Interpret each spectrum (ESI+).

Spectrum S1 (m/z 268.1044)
# other peaks (0-15%)
119.0352; 137.0462 [C5H5N4O+]; 152.0572; 268.1049 [precursor]
# main peaks (15-100%)
136.0618 [C5H6N5+ protonated adenine]
-> Likely Adenosine, Nc1ncnc2c1ncn2C1OC(CO)C(O)C1O (C10H13N5O4, [M+H]+). Class: Purine nucleosides. It comes off at 0.5 min.
Candidates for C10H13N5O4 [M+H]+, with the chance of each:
  Adenosine, Nc1ncnc2c1ncn2C1OC(CO)C(O)C1O: 0.84
  not listed: 0.16

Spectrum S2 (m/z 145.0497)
# other peaks (0-15%)
81.0323; 84.9605; 100.0486; 111.0438; 121.1093; 126.9678; 128.0426; 140.1103
# main peaks (15-100%)
99.0438 [C5H7O2+ (CH2O2 lost)]; 127.0392 [C6H7O3+ (H2O lost)]; 145.0496 [precursor]
-> Ion formula C6H9O4+; adduct and structure open. This scan alone may not settle the call. It comes off at 0.5 min.

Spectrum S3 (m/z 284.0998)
# other peaks (0-15%)
84.0802; 86.0968; 129.1024; 136.0613; 153.0579; 176.0837; 202.0995; 220.1085; 238.1233
# main peaks (15-100%)
135.0298; 152.0568 [C5H6N5O+]
-> [M+H]+ of C10H13N5O5; a weak lead is Guanosine, Nc1nc2c(ncn2C2OC(CO)C(O)C2O)c(=O)[nH]1 or something close to it. Class: Purine nucleosides. It comes off at 0.6 min.

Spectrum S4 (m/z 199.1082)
# other peaks (0-15%)
84.0805 [C5H10N+]; 86.0959 [C5H12N+]; 97.0755 [C5H9N2+]; 107.0584; 109.0748; 110.0748; 120.0806 [C8H10N+ (CH5NO3 lost)]; 121.0772 [C7H9N2+ (C2H6O3 lost)]; 125.0707 [C6H9N2O+ (C3H6O2 lost)]; 129.1010; 133.0756 [C8H9N2+ (CH6O3 lost)]; 135.0899; 138.0884; 141.0347; 146.0651; 147.0886; 156.0783; 158.0036; 163.0879 [C9H11N2O+ (2 H2O lost)]; 165.0911; 175.1142; 177.0747; 180.1083; 182.0926; 188.1184
# main peaks (15-100%)
153.1014; 181.0982 [C9H13N2O2+ (H2O lost)]; 199.1084 [precursor]
-> Ion formula C9H15N2O3+; adduct and structure open. This scan alone may not settle the call. It comes off at 0.6 min.

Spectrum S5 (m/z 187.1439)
# other peaks (0-15%)
80.0633; 85.0848; 87.0989; 93.0740; 102.0917; 109.0622; 110.0677; 112.0866; 112.1084; 115.0861; 116.0656; 125.0546; 132.0836; 133.0529; 141.0960; 143.0749; 148.1238; 154.0695; 154.0958; 159.0954; 179.1264; 185.1173; 187.1406
# main peaks (15-100%)
84.0804 [C5H10N+]; 86.0963 [C5H12N+]; 129.1036; 130.0850; 147.1134 [C6H15N2O2+ (C3H4 lost)]
-> C9H19N2O2+; most likely C9H18N2O2 as [M+H]+. No structure assigned. This scan alone may not settle the call. It comes off at 0.6 min.

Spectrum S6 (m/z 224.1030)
# other peaks (0-15%)
80.0477; 86.0970; 110.0688; 115.0839; 119.0520; 122.0939; 129.1021; 130.1051; 136.0786; 147.1033; 150.1019 [C8H12N3+ (C2H2O3 lost)]; 164.1210; 175.1193; 179.0984; 181.1465; 185.1005; 191.0021; 206.1394; 208.0319; 209.0111; 209.0882
# main peaks (15-100%)
84.0797; 112.0877 [C5H10N3+]; 120.0809 [C8H10N+]; 166.0867 [C9H12NO2+ (CH2N2O lost)]; 178.0976 [C9H12N3O+ (CH2O2 lost)]; 207.0339; 224.1051 [precursor]
-> C10H14N3O3+; most likely C10H13N3O3 as [M+H]+. No structure assigned. Class: Carboxylic acids and derivatives. It comes off at 0.7 min.
Candidates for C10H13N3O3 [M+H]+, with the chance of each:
  2-(but-2-enoylamino)-3-(1H-imidazol-5-yl)propanoic acid, CC=CC(=O)NC(Cc1cnc[nH]1)C(=O)O (in silico): 0.12
  C=C(C)C(=O)NC(Cc1cnc[nH]1)C(=O)O: 0.08
  O=C(NC(Cc1cnc[nH]1)C(=O)O)C1CC1: 0.04
  not listed: 0.76

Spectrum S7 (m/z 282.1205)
# other peaks (0-15%)
82.0654 [C5H8N+]; 84.0462; 85.0283 [C4H5O2+]; 86.0957 [C5H12N+]; 98.0581; 102.0556 [C4H8NO2+]; 110.0716 [C5H8N3+]; 111.0470; 112.0871 [C5H10N3+]; 114.1054; 116.0720; 119.0384; 120.0816 [C8H10N+]; 129.1014; 130.0976 [C5H12N3O+]; 137.0609 [C8H9O2+]; 151.0816; 152.0560 [C5H6N5O+]; 159.0835; 166.0881; 195.1125 [C10H15N2O2+ (CHN3O2 lost)]; 230.1270; 266.1091; 266.9978
# main peaks (15-100%)
84.0812 [C5H10N+]; 136.0618 [C5H6N5+]; 150.0778 [C6H8N5+]; 282.1221 [precursor]
-> C11H16N5O4+; most likely C11H15N5O4 as [M+H]+. No structure assigned. It comes off at 0.7 min.

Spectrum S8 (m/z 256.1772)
# other peaks (0-15%)
84.0437 [C4H6NO+]; 84.0805 [C5H10N+]; 86.0959 [C5H12N+]; 98.0599 [C5H8NO+]; 99.0919 [C5H11N2+]; 110.0722 [C5H8N3+]; 112.0849; 120.0801 [C8H10N+]; 124.1136; 125.0710 [C6H9N2O+]; 127.0869 [C6H11N2O+]; 129.1030 [C6H13N2O+]; 130.0848; 136.0749 [C6H8N4+•]; 152.1074 [C9H14NO+]; 156.0768 [C6H10N3O2+]; 167.1156; 173.0981; 175.1177; 185.0968; 195.1132 [C10H15N2O2+ (CH7N3 lost)]; 198.1312; 237.1366; 238.1192; 239.1536
# main peaks (15-100%)
169.1340 [C9H17N2O+ (C2H5N3O lost)]; 197.1285 [C10H17N2O2+ (CH5N3 lost)]; 256.1777 [precursor]
-> C11H22N5O2+; most likely C11H21N5O2 as [M+H]+. No structure assigned. It comes off at 0.7 min.
Candidates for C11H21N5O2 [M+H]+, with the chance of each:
  CC(C)C1NC(=O)C(CCCNC(=N)N)NC1=O (in silico): 0.11
  not listed: 0.89

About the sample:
Organism: Eggerthella lenta
MS platform: maXis
Preparation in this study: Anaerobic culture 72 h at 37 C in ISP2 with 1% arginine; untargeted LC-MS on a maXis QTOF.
Medium: ISP2 with 1% arginine
Setting: anaerobic, 37 C
Method: maXis
Time: 72 h
Strain: W1BHI6
Dataset: UCSF E lenta cultures of 30 isolates
Tags: culture
